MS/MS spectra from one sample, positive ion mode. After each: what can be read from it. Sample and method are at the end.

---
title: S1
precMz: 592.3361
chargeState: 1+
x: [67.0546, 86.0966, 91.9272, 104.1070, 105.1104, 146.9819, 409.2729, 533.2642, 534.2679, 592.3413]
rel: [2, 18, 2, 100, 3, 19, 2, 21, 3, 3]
ann: [null, "C5H12N+", null, "C5H14NO+", null, "C2H5NaO4P+", null, "C27H43NaO7P+", null, "precursor"]
Assignment: Tentatively the lipid LPC 22:5 (C30H52NO7P, [M+Na]+). Confidence 0.57. tR 6.2 min.

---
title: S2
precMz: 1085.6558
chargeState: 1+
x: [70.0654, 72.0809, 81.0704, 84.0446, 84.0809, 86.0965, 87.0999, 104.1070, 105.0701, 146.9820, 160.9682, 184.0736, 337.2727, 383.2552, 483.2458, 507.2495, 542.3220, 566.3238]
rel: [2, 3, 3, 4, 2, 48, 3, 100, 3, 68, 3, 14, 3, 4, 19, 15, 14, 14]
ann: [null, null, null, null, null, "C5H12N+", null, "C5H14NO+", null, "C2H5NaO4P+", null, null, null, null, null, null, null, null]
Assignment: Best ion formula, uncertain: C54H100N2NaO14P2+. Confidence 0.64. tR 6.0 min.

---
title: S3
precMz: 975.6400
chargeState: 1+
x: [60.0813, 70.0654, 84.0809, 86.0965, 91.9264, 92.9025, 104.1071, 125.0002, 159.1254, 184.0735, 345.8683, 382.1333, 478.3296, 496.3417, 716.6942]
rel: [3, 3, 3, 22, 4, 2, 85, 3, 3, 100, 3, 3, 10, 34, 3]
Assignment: Fragments with one fitting formula: 104.1071 C5H14NO+, 86.0965 C5H12N+. Possible markers: 104.1071 (choline). tR 6.3 min.

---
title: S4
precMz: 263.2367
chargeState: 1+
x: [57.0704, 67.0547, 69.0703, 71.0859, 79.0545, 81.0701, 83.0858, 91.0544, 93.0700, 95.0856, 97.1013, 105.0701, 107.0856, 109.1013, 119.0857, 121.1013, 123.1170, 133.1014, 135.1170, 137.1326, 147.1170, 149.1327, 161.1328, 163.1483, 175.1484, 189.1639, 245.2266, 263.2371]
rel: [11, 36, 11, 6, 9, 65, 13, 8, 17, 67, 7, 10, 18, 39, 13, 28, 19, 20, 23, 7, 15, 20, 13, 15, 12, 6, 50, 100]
ann: ["C4H9+", "C5H7+", "C5H9+", "C5H11+", "C6H7+", "C6H9+", "C6H11+", "C7H7+", "C7H9+", "C7H11+", "C7H13+", "C8H9+", "C8H11+", "C8H13+", "C9H11+", "C9H13+", "C9H15+", "C10H13+", "C10H15+", "C10H17+", "C11H15+", "C11H17+", "C12H17+", "C12H19+", "C13H19+", "C14H21+", "C18H29+", "precursor"]
Assignment: Ion formula C18H31O+; adduct and structure open. Likely class: Fatty Acyls. Confidence 1.00. tR 6.4 min.

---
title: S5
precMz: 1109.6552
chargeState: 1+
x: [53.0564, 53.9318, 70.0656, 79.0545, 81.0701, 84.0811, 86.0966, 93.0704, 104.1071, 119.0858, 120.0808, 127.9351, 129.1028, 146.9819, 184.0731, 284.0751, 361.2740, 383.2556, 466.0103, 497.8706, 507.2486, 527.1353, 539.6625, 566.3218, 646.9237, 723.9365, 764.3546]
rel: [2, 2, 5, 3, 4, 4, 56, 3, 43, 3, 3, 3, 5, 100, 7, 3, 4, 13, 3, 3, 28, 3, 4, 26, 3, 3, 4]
ann: [null, null, "C4H8N+", null, null, null, "C5H12N+", null, "C5H14NO+", null, null, null, "C6H13N2O+", "C2H5NaO4P+", null, null, null, null, null, null, null, null, null, null, null, null, null]
Assignment: Best ion formula, uncertain: C56H100N2NaO14P2+. Likely class: Glycerophospholipids. Confidence 0.85. tR 6.0 min.

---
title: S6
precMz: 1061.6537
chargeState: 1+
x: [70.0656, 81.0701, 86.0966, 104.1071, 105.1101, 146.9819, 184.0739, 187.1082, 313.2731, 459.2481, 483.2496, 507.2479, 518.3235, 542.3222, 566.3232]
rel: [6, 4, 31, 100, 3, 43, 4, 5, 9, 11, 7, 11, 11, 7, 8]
ann: ["C4H8N+", null, "C5H12N+", "C5H14NO+", null, "C2H5NaO4P+", null, "C8H15N2O3+", "C19H37O3+", null, null, null, null, null, null]
Assignment: Best ion formula, uncertain: C52H100N2NaO14P2+. Confidence 0.58. tR 6.1 min.

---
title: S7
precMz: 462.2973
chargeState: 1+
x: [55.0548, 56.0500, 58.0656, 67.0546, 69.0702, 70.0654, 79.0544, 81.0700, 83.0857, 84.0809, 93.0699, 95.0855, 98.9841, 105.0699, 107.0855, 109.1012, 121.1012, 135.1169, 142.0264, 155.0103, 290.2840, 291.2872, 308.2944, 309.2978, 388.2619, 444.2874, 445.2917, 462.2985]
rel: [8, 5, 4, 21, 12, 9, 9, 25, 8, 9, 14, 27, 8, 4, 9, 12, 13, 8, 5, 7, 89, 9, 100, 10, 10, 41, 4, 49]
ann: ["C4H7+", "C3H6N+", "C3H8N+", "C5H7+", "C5H9+", "C4H8N+", "C6H7+", "C6H9+", "C6H11+", "C5H10N+", "C7H9+", "C7H11+", "H4O4P+", "C8H9+", "C8H11+", "C8H13+", "C9H13+", "C10H15+", "C2H9NO4P+", "C3H8O5P+", "C20H36N+", null, "C20H38NO+", null, "C20H39NO4P+", "C23H43NO5P+", null, "precursor"]
Assignment: Probably LPE O-18:3, C23H44NO6P, as [M+H]+. Confidence 0.85. tR 6.1 min.

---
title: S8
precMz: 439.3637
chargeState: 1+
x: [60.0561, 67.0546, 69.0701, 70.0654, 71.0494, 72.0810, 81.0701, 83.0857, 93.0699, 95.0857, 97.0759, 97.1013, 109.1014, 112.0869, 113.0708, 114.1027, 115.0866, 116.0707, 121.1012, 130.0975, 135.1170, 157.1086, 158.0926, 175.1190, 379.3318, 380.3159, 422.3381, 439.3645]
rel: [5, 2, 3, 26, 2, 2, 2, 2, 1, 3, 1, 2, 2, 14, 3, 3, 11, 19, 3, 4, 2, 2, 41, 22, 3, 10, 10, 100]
ann: [null, null, "C5H9+", "C4H8N+", "C4H7O+", "C4H10N+", "C6H9+", "C6H11+", null, "C7H11+", null, "C7H13+", "C8H13+", "C5H10N3+", "C5H9N2O+", "C5H12N3+", "C5H11N2O+", "C5H10NO2+", "C9H13+", "C5H12N3O+", "C10H15+", "C6H13N4O+", "C6H12N3O2+", "C6H15N4O2+", "C23H43N2O2+", "C23H42NO3+", "C24H44N3O3+", "precursor"]
Assignment: Tentatively the lipid FA 18:1 amide of arginine (C24H46N4O3, [M+H]+). Confidence 0.53. tR 6.1 min.

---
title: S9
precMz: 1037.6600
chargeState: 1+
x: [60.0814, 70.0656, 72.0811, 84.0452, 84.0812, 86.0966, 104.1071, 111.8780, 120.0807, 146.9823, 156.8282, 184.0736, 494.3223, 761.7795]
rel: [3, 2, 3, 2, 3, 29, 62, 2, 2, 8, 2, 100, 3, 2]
ann: [null, null, null, null, null, "C5H12N+", "C5H14NO+", null, null, "C2H5NaO4P+", null, null, null, null]
Assignment: Tentatively the lipid LPC 17:1 (C25H50NO7P, [2M+Na]+). Another ion of the same compound would help confirm this. Confidence 0.60. tR 5.9 min.

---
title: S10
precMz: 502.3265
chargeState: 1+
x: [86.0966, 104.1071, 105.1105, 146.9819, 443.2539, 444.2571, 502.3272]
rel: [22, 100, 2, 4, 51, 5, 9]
ann: ["C5H12N+", "C5H14NO+", null, null, "C21H41NaO6P+", null, "precursor"]
Assignment: Likely formula C24H50NO6P ([M+Na]+, ion C24H50NNaO6P+). Likely class: Glycerophospholipids. Confidence 1.00. tR 6.4 min.

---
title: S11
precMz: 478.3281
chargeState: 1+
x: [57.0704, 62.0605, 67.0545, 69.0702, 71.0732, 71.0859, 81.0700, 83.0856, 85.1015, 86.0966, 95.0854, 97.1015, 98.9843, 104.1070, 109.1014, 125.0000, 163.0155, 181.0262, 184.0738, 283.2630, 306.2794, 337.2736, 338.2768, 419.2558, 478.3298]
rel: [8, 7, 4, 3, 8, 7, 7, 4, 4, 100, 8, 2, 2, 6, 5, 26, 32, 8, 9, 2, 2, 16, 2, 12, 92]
ann: ["C4H9+", "C2H8NO+", null, null, null, "C5H11+", "C6H9+", "C6H11+", null, "C5H12N+", "C7H11+", null, null, "C5H14NO+", "C8H13+", "C2H6O4P+", "C5H8O4P+", "C5H10O5P+", "C5H15NO4P+", null, null, "C21H37O3+", null, "C21H40O6P+", "precursor"]
Assignment: Probably LPC 16:0, C24H50NO7P, as [M+H-H2O]+. Confidence 0.80. tR 6.2 min.

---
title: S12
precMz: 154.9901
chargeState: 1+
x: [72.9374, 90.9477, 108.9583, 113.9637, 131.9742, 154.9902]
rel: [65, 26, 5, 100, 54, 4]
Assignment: Reads as inorganic or metal-containing ion. Confidence 0.80. tR 5.9 min.

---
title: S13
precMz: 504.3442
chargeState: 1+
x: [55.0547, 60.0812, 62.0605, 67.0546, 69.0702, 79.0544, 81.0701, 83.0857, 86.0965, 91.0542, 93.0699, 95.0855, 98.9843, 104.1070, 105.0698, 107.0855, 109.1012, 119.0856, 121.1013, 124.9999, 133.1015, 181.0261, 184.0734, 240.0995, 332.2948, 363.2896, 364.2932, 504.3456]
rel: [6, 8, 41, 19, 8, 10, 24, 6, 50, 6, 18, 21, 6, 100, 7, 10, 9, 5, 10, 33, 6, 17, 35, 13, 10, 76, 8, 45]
ann: ["C4H7+", "C3H10N+", "C2H8NO+", "C5H7+", "C5H9+", "C6H7+", "C6H9+", "C6H11+", "C5H12N+", "C7H7+", "C7H9+", "C7H11+", "H4O4P+", "C5H14NO+", "C8H9+", "C8H11+", "C8H13+", "C9H11+", "C9H13+", "C2H6O4P+", "C10H13+", "C5H10O5P+", "C5H15NO4P+", "C8H19NO5P+", "C22H38NO+", "C23H39O3+", null, "precursor"]
Assignment: Tentatively the lipid LPC O-18:3 (C26H50NO6P, [M+H]+). Confidence 0.63. tR 6.2 min.

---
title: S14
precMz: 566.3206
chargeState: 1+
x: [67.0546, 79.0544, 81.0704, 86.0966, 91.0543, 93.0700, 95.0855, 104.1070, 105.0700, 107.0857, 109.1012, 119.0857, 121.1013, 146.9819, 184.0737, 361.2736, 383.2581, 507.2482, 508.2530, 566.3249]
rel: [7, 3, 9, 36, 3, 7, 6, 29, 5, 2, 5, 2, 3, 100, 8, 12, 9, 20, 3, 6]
ann: ["C5H7+", null, "C6H9+", "C5H12N+", null, "C7H9+", "C7H11+", "C5H14NO+", "C8H9+", null, "C8H13+", null, null, "C2H5NaO4P+", null, "C23H37O3+", "C25H35O3+", "C25H41NaO7P+", null, "precursor"]
Assignment: Likely formula C28H50NO7P ([M+Na]+, ion C28H50NNaO7P+). Likely class: Glycerophospholipids. Confidence 0.97. tR 5.8 min.

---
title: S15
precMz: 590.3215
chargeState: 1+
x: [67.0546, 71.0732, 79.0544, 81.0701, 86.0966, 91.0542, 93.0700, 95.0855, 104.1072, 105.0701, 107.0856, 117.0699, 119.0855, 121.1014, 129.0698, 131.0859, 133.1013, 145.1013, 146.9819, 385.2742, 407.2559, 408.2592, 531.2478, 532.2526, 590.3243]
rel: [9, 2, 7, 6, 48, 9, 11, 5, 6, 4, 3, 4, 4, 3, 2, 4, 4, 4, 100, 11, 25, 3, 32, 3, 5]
ann: ["C5H7+", null, "C6H7+", "C6H9+", "C5H12N+", "C7H7+", "C7H9+", "C7H11+", "C5H14NO+", "C8H9+", null, null, null, null, null, "C10H11+", null, "C11H13+", "C2H5NaO4P+", "C25H37O3+", null, null, "C27H41NaO7P+", null, "precursor"]
Assignment: Tentatively the lipid LPC 22:6 (C30H50NO7P, [M+Na]+). Confidence 0.60. tR 5.9 min.

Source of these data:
Sample origin: Mus musculus
Instrument: Q Exactive
Method: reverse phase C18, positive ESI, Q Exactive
Material: colon
Extract: methanol-water (1:1)
Dataset: ABX 3D Mouse Plates 1-16
Tags: 3DMouse
